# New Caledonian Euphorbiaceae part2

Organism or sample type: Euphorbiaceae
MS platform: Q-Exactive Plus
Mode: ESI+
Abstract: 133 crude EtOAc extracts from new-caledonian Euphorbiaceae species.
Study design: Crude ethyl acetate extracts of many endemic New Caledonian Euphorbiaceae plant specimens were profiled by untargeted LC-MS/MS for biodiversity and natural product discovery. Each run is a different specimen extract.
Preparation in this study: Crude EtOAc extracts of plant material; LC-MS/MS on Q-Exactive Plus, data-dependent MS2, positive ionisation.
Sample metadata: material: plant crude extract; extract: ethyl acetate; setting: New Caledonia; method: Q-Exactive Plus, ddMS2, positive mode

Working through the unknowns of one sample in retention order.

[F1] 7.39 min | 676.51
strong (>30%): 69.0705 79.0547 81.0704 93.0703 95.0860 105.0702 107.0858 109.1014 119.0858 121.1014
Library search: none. No confident formula. Low-mass fragments fit 119.0858 C9H11+, 109.1014 C8H13+, 107.0858 C8H11+, 105.0702 C8H9+, 95.0860 C7H11+, 93.0703 C7H9+, 81.0704 C6H9+, 79.0547 C6H7+, 69.0705 C5H9+.

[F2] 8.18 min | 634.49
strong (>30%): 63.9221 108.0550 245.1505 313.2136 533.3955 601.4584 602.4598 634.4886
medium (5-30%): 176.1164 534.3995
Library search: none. No confident formula.

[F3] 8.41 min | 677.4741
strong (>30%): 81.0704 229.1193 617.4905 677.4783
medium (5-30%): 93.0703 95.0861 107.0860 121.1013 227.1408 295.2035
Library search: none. No confident formula. Low-mass fragments fit 107.0860 C8H11+, 95.0861 C7H11+, 93.0703 C7H9+, 81.0704 C6H9+.

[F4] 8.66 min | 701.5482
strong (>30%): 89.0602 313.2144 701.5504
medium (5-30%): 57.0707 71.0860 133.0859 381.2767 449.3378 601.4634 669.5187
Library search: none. No confident formula. Low-mass fragments fit 89.0602 C4H9O2+, 71.0860 C5H11+. Commonly read as 89.0602 (polyethylene glycol unit), though other structures fit.

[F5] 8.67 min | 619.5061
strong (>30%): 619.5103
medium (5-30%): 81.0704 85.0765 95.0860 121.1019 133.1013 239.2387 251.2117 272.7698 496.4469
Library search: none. No confident formula. Low-mass fragments fit 95.0860 C7H11+, 85.0765 C4H9N2+, 81.0704 C6H9+.

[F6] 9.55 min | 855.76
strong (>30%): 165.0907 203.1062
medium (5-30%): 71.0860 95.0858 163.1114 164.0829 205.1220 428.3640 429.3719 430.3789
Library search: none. No confident formula. Low-mass fragments fit 95.0858 C7H11+, 71.0860 C5H11+.

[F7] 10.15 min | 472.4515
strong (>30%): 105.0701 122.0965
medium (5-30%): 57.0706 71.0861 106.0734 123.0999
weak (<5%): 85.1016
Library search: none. No confident formula. Low-mass fragments fit 122.0965 C8H12N+, 105.0701 C8H9+, 71.0861 C5H11+.

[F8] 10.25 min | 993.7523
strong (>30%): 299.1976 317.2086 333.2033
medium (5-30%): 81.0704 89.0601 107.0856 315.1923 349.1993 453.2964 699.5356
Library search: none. No confident formula. Low-mass fragments fit 107.0856 C8H11+, 89.0601 C4H9O2+, 81.0704 C6H9+. Commonly read as 89.0601 (polyethylene glycol unit), though other structures fit.

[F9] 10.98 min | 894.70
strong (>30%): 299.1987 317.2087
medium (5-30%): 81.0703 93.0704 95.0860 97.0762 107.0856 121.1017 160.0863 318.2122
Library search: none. No confident formula. Low-mass fragments fit 107.0856 C8H11+, 97.0762 C5H9N2+, 95.0860 C7H11+, 93.0704 C7H9+, 81.0703 C6H9+.
